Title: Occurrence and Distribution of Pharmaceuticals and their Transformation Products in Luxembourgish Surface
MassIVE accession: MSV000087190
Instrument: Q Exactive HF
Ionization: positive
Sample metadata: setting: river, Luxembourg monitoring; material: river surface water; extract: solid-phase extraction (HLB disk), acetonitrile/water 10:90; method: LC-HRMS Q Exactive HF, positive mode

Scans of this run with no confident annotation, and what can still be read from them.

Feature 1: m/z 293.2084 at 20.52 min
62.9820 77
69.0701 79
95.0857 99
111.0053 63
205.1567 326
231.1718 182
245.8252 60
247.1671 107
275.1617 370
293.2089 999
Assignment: Precursor loses C2H6O to 247.1671. By mass alone: 95.0857 C7H11+, 69.0701 C5H9+. No confident formula. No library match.

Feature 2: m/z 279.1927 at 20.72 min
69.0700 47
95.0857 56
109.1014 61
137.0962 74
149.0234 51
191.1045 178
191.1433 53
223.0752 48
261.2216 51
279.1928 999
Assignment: By mass alone: 109.1014 C8H13+, 95.0857 C7H11+, 69.0700 C5H9+. No confident formula. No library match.

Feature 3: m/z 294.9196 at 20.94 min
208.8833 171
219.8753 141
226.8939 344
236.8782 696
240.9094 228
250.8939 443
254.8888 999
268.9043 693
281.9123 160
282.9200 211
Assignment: Likely inorganic or metal-containing ion.

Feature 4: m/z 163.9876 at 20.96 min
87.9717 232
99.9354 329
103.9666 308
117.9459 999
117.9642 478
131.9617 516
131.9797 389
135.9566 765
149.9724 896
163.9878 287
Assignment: Likely inorganic or metal-containing ion.

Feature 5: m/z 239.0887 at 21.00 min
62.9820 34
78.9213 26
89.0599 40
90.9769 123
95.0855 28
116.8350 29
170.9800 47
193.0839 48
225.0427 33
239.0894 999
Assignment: Precursor loses CH2O2 to 193.0839. By mass alone: 95.0855 C7H11+, 89.0599 C4H9O2+. Often a marker: 89.0599 (polyethylene glycol unit); isomers are possible. No confident formula. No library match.

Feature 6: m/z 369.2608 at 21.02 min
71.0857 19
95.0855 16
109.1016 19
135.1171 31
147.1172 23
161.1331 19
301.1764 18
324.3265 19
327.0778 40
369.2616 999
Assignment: By mass alone: 161.1331 C12H17+, 147.1172 C11H15+, 135.1171 C10H15+, 109.1016 C8H13+, 95.0855 C7H11+, 71.0857 C5H11+. No confident formula. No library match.

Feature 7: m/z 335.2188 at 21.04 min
81.0702 32 C6H9+
95.0858 44 C7H11+
111.0057 45 C3H4NaO3+
178.9459 654
247.1308 57 C13H20NaO3+
247.2035 332 C15H28NaO+
273.2191 136 C17H30NaO+
303.1415 51
317.2089 334 C18H30NaO3+
335.2195 999 C18H32NaO4+ precursor
Assignment: Ion C18H32NaO4+, likely [M+Na]+ of C18H32O4; structure open.

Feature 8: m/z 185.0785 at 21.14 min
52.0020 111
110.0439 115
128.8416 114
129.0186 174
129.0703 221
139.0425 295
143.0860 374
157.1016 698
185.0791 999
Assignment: No confident formula. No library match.
